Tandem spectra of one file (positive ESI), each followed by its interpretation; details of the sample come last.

Spectrum(id="S1", pepmass=310.2310, mz=[125.1075, 131.0006, 207.1853, 225.1528, 265.7608, 310.2310], intensity=[18, 11, 32, 9, 11, 100], label=["C7H13N2+", "", "C13H23N2+", "", "", "C17H32N3S+ precursor"])
Assignment: Tentatively N,N'-dicyclohexylthiomorpholine-4-carboximidamide, C1CCC(N=C(NC2CCCCC2)N2CCSCC2)CC1 (C17H31N3S, [M+H]+). This scan alone may not settle the call. Estimated probability 0.52. RT 26.3 min. Collision energy 21.
Candidates for C17H31N3S [M+H]+, with the chance of each: N,N'-dicyclohexylthiomorpholine-4-carboximidamide, C1CCC(N=C(NC2CCCCC2)N2CCSCC2)CC1: 0.52; other: 0.48

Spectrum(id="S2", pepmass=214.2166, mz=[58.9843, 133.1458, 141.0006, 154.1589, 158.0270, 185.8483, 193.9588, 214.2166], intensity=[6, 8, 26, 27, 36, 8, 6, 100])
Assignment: Ion formula probably C13H28NO+. The spectrum may be mixed. RT 26.3 min. Collision energy 21.

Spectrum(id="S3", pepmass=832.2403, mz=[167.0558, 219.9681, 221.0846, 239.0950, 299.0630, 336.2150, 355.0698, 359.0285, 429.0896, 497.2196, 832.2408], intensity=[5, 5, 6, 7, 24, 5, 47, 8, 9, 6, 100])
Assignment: Reads as siloxane background ion. Estimated probability 0.95. RT 26.3 min. Collision energy 21.

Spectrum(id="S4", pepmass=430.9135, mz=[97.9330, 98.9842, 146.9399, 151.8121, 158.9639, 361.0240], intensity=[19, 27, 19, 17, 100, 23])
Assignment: Reads as inorganic or metal-containing ion. Estimated probability 0.80. The spectrum may be mixed. RT 26.3 min. Collision energy 21.

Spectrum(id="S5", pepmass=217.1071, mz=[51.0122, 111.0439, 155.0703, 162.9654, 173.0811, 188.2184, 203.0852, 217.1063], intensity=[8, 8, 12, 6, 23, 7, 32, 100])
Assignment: Ion formula probably C10H17O5+. This scan alone may not settle the call. RT 26.3 min. Collision energy 21.

Spectrum(id="S6", pepmass=205.0858, mz=[54.0182, 57.0700, 136.1093, 149.0235, 155.0326, 192.0177], intensity=[24, 25, 21, 100, 22, 21], label=["", "C4H9+", "", "C8H5O3+ (C4H8 lost)", "", ""])
Assignment: Ion formula C12H13O3+; adduct and structure open. Estimated probability 0.97. RT 26.3 min. Collision energy 21.
Candidates for C12H14O4 [M+H-H2O]+, with the chance of each: Diethyl phthalate, CCOC(=O)c1ccccc1C(=O)OCC: 0.30; Monobutyl phthalate, CCCCOC(=O)c1ccccc1C(=O)O: 0.06; other: 0.64

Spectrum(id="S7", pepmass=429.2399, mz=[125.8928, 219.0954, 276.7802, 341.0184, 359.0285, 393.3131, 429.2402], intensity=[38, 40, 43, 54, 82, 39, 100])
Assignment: Reads as siloxane background ion. This scan alone may not settle the call. Estimated probability 0.93. RT 26.3 min. Collision energy 21.

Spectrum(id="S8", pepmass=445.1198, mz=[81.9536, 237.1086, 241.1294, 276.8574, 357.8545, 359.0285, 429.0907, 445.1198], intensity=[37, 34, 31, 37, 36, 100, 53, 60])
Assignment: Reads as siloxane background ion. This scan alone may not settle the call. Estimated probability 0.93. RT 26.3 min. Collision energy 21.

Spectrum(id="S9", pepmass=492.4047, mz=[76.0454, 88.9377, 90.9767, 102.1276, 155.9735, 158.9639, 260.2899], intensity=[8, 7, 7, 100, 8, 16, 8], label=["", "", "", "C6H16N+", "", "", ""])
Assignment: Ion formula probably C30H54NO4+. Estimated probability 0.51. RT 26.3 min. Collision energy 21.

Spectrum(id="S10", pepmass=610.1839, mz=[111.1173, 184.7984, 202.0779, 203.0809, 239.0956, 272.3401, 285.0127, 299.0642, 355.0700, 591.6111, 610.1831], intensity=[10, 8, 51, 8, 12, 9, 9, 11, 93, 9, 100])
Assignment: Reads as siloxane background ion. Estimated probability 0.95. RT 26.3 min. Collision energy 21.

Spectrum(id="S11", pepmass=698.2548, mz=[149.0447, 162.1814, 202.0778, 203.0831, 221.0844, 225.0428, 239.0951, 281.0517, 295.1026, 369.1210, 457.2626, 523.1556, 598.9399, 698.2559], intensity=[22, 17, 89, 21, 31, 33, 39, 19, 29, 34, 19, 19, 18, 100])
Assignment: Reads as siloxane background ion. This scan alone may not settle the call. Estimated probability 0.93. RT 26.3 min. Collision energy 21.

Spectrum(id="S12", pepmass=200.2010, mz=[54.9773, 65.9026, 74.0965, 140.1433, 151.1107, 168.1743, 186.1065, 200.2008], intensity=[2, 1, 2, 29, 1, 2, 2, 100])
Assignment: Unassigned. RT 26.4 min. Collision energy 21.

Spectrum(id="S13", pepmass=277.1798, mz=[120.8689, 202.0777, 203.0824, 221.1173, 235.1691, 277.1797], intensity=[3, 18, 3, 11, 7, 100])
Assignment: Ion formula C17H25O3+; adduct and structure open. This scan alone may not settle the call. RT 26.4 min. Collision energy 21.

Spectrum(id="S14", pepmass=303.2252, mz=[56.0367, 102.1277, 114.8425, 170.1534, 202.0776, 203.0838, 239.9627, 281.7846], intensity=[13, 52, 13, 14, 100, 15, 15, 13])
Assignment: No annotation. RT 26.4 min. Collision energy 21.

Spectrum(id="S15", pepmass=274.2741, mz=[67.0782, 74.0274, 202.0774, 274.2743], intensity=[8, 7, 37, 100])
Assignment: Ion formula probably C16H36NO2+. RT 26.4 min. Collision energy 21.

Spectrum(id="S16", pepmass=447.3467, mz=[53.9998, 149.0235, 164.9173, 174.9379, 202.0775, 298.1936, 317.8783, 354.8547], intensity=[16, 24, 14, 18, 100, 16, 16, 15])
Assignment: Ion formula probably C28H47O4+. RT 26.4 min. Collision energy 21.

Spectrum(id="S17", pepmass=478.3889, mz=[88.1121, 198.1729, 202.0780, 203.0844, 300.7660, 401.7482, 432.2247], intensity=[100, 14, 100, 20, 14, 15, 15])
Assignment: Ion formula probably C29H52NO4+. RT 26.4 min. Collision energy 21.

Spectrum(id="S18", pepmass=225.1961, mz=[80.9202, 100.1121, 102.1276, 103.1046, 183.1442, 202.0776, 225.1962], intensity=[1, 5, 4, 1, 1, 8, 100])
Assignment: Ion formula probably C13H25N2O+. RT 26.4 min. Collision energy 21.

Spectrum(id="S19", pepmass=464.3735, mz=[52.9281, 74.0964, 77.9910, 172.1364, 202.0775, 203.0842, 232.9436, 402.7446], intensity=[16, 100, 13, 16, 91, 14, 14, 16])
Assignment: Ion formula probably C28H50NO4+. This scan alone may not settle the call. RT 26.4 min. Collision energy 21.

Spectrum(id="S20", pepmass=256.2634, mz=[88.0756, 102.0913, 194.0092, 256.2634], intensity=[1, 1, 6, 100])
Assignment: Ion formula probably C16H34NO+. RT 26.4 min. Collision energy 21.

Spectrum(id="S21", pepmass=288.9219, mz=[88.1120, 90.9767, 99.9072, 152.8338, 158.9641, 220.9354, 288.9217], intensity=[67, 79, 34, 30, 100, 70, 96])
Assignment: Reads as inorganic or metal-containing ion. Estimated probability 0.80. RT 26.4 min. Collision energy 21.

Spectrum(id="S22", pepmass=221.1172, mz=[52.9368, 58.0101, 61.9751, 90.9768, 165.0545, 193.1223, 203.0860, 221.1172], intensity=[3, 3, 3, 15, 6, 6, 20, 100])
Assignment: Ion formula probably C13H17O3+. This scan alone may not settle the call. RT 26.4 min. Collision energy 21.

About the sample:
Sample origin: Homo sapiens; human cytomegalovirus
Instrument: Thermo Orbitrap Exploris 240
Method: positive mode, reversed phase C18
Time: 72 hours post infection
Treatment: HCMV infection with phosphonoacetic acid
Dose: 100 ug/mL
Strain: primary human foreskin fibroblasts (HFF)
Material: cultured primary fibroblast cells
Project: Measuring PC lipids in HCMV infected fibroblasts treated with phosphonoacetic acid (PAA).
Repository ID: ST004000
